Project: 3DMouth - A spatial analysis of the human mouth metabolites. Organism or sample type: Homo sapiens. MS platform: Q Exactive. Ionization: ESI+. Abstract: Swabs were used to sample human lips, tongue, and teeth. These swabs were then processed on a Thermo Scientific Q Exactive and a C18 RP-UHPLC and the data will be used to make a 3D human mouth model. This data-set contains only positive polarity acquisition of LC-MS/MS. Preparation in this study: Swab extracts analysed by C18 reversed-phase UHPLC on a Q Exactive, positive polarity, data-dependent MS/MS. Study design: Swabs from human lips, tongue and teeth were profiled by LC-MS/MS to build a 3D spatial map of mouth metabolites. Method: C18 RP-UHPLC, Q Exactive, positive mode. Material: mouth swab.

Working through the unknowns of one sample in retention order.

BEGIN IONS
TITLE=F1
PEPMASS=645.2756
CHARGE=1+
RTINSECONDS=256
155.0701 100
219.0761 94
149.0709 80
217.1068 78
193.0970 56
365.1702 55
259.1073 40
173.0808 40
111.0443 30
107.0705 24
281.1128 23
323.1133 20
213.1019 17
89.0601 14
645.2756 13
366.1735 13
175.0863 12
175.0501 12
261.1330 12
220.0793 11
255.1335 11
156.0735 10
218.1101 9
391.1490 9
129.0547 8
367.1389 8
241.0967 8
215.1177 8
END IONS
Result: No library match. No confident formula. By mass alone: 107.0705 C4H11O3+, 89.0601 C4H9O2+.

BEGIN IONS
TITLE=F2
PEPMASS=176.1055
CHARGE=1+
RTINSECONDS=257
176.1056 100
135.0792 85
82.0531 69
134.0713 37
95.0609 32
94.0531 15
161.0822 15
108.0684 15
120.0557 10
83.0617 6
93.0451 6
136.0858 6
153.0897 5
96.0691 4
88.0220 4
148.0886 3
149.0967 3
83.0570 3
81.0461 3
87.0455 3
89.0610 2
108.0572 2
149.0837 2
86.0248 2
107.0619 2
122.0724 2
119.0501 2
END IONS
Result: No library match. No confident formula. By mass alone: 83.0617 C4H7N2+.

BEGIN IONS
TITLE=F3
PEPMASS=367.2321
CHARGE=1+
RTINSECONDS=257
89.0602 100 C4H9O2+
133.0860 42
155.0702 41
87.0446 37 C4H7O2+
85.0662 21 C5H9O+
129.0911 17 C7H13O2+
365.1479 10
233.0702 6
277.1004 6
177.1123 6 C8H17O4+
173.0810 5
205.0911 5
207.0541 5
260.1102 5
111.0456 5
216.0868 4
251.0840 4
163.0297 4
196.0887 4
206.0906 4
174.0745 4
321.1275 4
194.0725 4
282.1270 4
90.0645 4
83.0505 4
103.0769 4
173.1195 4
END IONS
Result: Likely formula C17H34O8 ([M+H]+, ion C17H35O8+). Likely class: Organooxygen compounds.
Ranked candidates for C17H34O8 [M+H]+: 20% C=CCOCCOCCOCCOCCOCCOCCOCCO; 10% C=C(C)OCCOCCOCCOCCOCCOCCOCCO; 70% something else

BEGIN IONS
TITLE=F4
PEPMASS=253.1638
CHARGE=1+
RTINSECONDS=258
103.0757 100 C5H11O2+
89.0602 73 C4H9O2+
133.0876 36
147.1016 15 C7H15O3+
104.0802 6
177.1147 5
90.0643 4
197.1189 3
195.1396 3
END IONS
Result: Likely 2,5,8,11,14-Pentaoxahexadecan-16-ol, COCCOCCOCCOCCOCCO or a close isomer (C11H24O6, [M+H]+). Likely class: Organooxygen compounds.
Ranked candidates for C11H24O6 [M+H]+: 48% 2,5,8,11,14-Pentaoxahexadecan-16-ol, COCCOCCOCCOCCOCCO; 52% something else

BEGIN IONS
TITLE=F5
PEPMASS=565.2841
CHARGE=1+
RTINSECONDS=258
155.0702 100
173.0808 43
217.1068 32 C10H17O5+
87.0922 20
111.0443 20 C6H7O2+
89.0602 16 C4H9O2+
389.1795 10 C18H29O9+
89.0714 10
350.1006 9
156.0737 8
433.2066 8 C20H33O10+
83.0505 8 C5H7O+
261.1331 8 C12H21O6+
129.0563 8
103.0757 7 C5H11O2+
133.0876 6
99.0445 6 C5H7O2+
89.1088 5
219.0767 5
88.0770 5
137.0616 4
201.1122 4 C10H17O4+
127.0769 4
174.0865 4
345.1540 4
101.0613 4
157.0859 4
367.1393 4
END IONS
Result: Likely formula C26H44O13 ([M+H]+, ion C26H45O13+). Likely class: Carboxylic acids and derivatives.

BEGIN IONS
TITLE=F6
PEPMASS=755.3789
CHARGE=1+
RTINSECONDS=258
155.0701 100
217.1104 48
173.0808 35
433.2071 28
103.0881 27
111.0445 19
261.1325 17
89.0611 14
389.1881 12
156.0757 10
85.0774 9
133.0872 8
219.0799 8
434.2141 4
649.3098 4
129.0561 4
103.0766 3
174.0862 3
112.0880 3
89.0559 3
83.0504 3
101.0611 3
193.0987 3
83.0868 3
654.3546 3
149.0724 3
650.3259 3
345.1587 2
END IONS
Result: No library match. No confident formula. By mass alone: 89.0611 C4H9O2+, 85.0774 C4H9N2+.

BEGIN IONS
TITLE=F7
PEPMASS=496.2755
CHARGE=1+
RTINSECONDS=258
155.0702 100
217.1069 92 C10H17O5+
201.1120 74 C10H17O4+
111.0443 64 C6H7O2+
157.0859 63 C8H13O3+
173.0808 50
261.1330 26 C12H21O6+
263.1487 25 C12H23O6+
129.0547 22 C6H9O3+
433.2065 20 C20H33O10+
129.0911 19 C7H13O2+
175.0966 17 C8H15O4+
103.0757 13 C5H11O2+
218.1103 12
101.0601 12 C5H9O2+
219.0762 11
259.1010 11 C18H13NO+•
83.0497 11 C5H7O+
417.2114 11 C20H33O9+
89.0602 10 C4H9O2+
156.0736 10
202.1153 9
434.2102 7
199.0961 7 C10H15O4+
158.0893 6
174.0842 5
111.0805 4 C7H11O+
112.0478 4
END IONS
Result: Best ion formula, uncertain: C22H42NO11+.

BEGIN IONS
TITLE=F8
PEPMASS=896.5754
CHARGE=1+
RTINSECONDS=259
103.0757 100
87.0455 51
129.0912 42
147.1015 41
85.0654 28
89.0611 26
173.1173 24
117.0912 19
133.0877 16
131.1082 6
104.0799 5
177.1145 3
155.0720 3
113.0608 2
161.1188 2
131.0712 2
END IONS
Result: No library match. No confident formula. By mass alone: 131.1082 C7H15O2+, 89.0611 C4H9O2+, 87.0455 C4H7O2+. Commonly read as 89.0611 (polyethylene glycol unit), though other structures fit.

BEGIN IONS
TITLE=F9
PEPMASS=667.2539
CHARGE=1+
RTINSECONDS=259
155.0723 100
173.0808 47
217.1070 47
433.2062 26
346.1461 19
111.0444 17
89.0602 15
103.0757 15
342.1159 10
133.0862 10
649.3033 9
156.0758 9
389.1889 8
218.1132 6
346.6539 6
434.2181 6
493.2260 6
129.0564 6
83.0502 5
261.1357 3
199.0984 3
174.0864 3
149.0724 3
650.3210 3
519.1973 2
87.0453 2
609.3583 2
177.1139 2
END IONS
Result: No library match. No confident formula. By mass alone: 89.0602 C4H9O2+, 83.0502 C5H7O+.

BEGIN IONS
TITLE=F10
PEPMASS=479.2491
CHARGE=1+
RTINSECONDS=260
155.0701 100
111.0443 65 C6H7O2+
217.1068 62 C10H17O5+
201.1119 58 C10H17O4+
157.0858 53 C8H13O3+
173.0807 43
129.0910 25 C7H13O2+
129.0547 24 C6H9O3+
433.2064 23 C20H33O10+
101.0601 16 C5H9O2+
261.1329 16 C12H21O6+
103.0757 15 C5H11O2+
175.0965 14 C8H15O4+
83.0497 13 C5H7O+
89.0602 13 C4H9O2+
87.0445 9 C4H7O2+
156.0735 9
218.1104 8
133.0859 7
263.1487 7 C12H23O6+
202.1153 7
417.2109 6 C20H33O9+
85.0653 6 C5H9O+
199.0964 5 C10H15O4+
147.1016 5 C7H15O3+
434.2096 5
158.0891 5
174.0840 4
END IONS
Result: Likely formula C22H38O11 ([M+H]+, ion C22H39O11+).
Ranked candidates for C22H38O11 [M+H]+: 7% CCOC(=O)CCCCC(=O)OCCOCCOCCOC(=O)CCCCC(=O)OCCO (in silico); 3% CCOC(=O)CCCCC(=O)OCCOCCOC(=O)CCCCC(=O)OCCOCCO (in silico); 90% something else

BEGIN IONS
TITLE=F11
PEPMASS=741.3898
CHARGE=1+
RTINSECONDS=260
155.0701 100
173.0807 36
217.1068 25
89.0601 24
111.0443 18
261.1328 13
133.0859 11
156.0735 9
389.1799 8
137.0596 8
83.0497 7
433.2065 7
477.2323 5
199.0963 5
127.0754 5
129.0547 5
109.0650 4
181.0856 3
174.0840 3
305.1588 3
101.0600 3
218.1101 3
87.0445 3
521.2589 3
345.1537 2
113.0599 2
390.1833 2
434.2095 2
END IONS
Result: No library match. Candidate ion formulas, none certain: C34H61O17+ 0.29. By mass alone: 89.0601 C4H9O2+. Commonly read as 89.0601 (polyethylene glycol unit), though other structures fit.

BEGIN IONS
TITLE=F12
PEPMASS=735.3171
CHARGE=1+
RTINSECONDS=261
735.3190 100 C32H56KO16+ (precursor)
155.0702 4
89.0602 2 C4H9O2+
219.0797 2
173.0807 2
133.0860 1
217.1069 1 C10H17O5+
103.0758 1 C5H11O2+
261.1330 1 C12H21O6+
111.0455 1 C6H7O2+
87.0455 1
220.0830 1
END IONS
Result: Best ion formula, uncertain: C32H56KO16+. Another ion of the same compound would help confirm this.

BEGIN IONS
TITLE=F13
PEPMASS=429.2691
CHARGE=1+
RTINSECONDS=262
236.0802 100
103.0757 87 C5H11O2+
89.0602 79 C4H9O2+
133.0859 45
155.0701 31
147.1015 23 C7H15O3+
214.0851 11 C10H14O5+•
177.1120 9 C8H17O4+
273.0636 7
87.0445 7 C4H7O2+
163.0276 6
104.0789 4
90.0636 4
134.0894 4
111.0443 4
107.0705 4
173.0818 3
181.0616 3
125.0594 3
215.0909 3
217.1062 3
148.1047 3
291.0737 2
228.0920 2
87.0807 2
193.0971 2
131.1064 2
159.0667 2
END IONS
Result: Likely formula C19H40O10 ([M+H]+, ion C19H41O10+). Likely class: Organooxygen compounds.
Ranked candidates for C19H40O10 [M+H]+: 23% nonaethylene glycol monomethyl ether, COCCOCCOCCOCCOCCOCCOCCOCCOCCO; 77% something else

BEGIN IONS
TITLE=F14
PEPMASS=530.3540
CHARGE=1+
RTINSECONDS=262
103.0757 100 C5H11O2+
155.0702 57
147.1015 29 C7H15O3+
89.0602 26 C4H9O2+
173.0808 23
133.0859 15
217.1104 15 C13H15NO2+•
111.0443 14 C6H7O2+
99.0445 14 C5H7O2+
87.0446 13 C4H7O2+
530.3524 11 C24H52NO11+ (precursor)
129.0910 8 C7H13O2+
315.1103 8
117.0912 8 C6H13O2+
100.0523 7
149.0710 7
433.2063 6
316.1216 6
85.0653 6 C5H9O+
83.0497 6 C5H7O+
261.1330 6 C12H21O6+
177.1121 5 C8H17O4+
129.0547 5 C6H9O3+
104.0802 4
208.1050 4
101.0613 4
99.0930 3
156.0759 3
END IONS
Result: Best ion formula, uncertain: C24H52NO11+.

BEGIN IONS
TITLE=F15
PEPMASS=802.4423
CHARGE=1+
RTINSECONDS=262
155.0701 100
173.0807 43
217.1068 32 C10H17O5+
89.0602 29 C4H9O2+
261.1329 17 C12H21O6+
133.0859 16
111.0443 16 C6H7O2+
389.1800 11 C18H29O9+
433.2063 10 C20H33O10+
137.0596 9 C8H9O2+
477.2324 9 C22H37O11+
156.0735 9
199.0962 8 C10H15O4+
181.0857 5 C10H13O3+
785.4153 5 C36H65O18+
83.0496 5 C5H7O+
521.2584 5 C24H41O12+
802.4426 5 C36H68NO18+ (precursor)
305.1590 4 C14H25O7+
109.0650 4
129.0546 4
174.0840 4
127.0754 4
87.0445 4
218.1101 4
177.1119 3
565.2850 3
101.0600 3
END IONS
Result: Best ion formula, uncertain: C36H68NO18+.

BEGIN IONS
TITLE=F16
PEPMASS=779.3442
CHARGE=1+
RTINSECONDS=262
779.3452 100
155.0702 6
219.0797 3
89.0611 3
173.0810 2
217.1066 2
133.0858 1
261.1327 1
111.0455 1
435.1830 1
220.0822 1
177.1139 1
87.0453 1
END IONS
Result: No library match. No confident formula. By mass alone: 111.0455 C6H7O2+, 89.0611 C4H9O2+, 87.0453 C4H7O2+. Commonly read as 89.0611 (polyethylene glycol unit), though other structures fit.

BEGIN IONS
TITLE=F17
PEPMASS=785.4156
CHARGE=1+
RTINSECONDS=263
155.0701 100
173.0807 40
89.0602 31 C4H9O2+
217.1068 29 C10H17O5+
111.0443 17 C6H7O2+
261.1328 16 C12H21O6+
133.0859 15
389.1800 11 C18H29O9+
156.0735 9
433.2063 9 C20H33O10+
137.0596 8 C8H9O2+
477.2323 7 C22H37O11+
83.0496 7 C5H7O+
199.0963 6 C10H15O4+
127.0754 5 C7H11O2+
305.1589 5 C14H25O7+
129.0546 4 C6H9O3+
87.0445 4 C4H7O2+
181.0857 4 C10H13O3+
174.0840 4
109.0650 4
177.1120 3
218.1100 3
101.0600 3
345.1537 3
521.2592 3
113.0598 2
390.1831 2
END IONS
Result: Best ion formula, uncertain: C36H65O18+. Another ion of the same compound would help confirm this.

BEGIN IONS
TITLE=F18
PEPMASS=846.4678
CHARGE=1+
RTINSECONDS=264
155.0701 100
173.0807 40
89.0602 29 C4H9O2+
217.1068 27 C10H17O5+
111.0442 16 C6H7O2+
261.1328 16 C12H21O6+
133.0859 16
389.1800 9 C18H29O9+
137.0596 9 C8H9O2+
477.2323 8 C22H37O11+
156.0734 8
433.2064 8 C20H33O10+
199.0962 7 C10H15O4+
83.0496 6 C5H7O+
521.2585 5 C24H41O12+
109.0650 5 C7H9O+
181.0856 5 C10H13O3+
305.1591 5 C14H25O7+
846.4675 5 C38H72NO19+ (precursor)
87.0445 4 C4H7O2+
127.0754 4 C7H11O2+
129.0546 4 C6H9O3+
829.4413 4
177.1119 4
174.0839 3
218.1101 3
101.0600 3
81.0704 3
END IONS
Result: Best ion formula, uncertain: C38H72NO19+.

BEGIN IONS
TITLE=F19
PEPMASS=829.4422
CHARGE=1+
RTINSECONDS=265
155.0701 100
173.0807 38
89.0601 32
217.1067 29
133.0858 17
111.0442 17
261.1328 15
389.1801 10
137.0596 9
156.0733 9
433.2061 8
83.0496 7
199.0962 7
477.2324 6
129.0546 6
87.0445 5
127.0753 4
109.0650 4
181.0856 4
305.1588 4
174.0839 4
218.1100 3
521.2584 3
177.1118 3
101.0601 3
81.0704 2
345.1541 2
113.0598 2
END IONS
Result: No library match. No confident formula. By mass alone: 89.0601 C4H9O2+, 87.0445 C4H7O2+. Commonly read as 89.0601 (polyethylene glycol unit), though other structures fit.
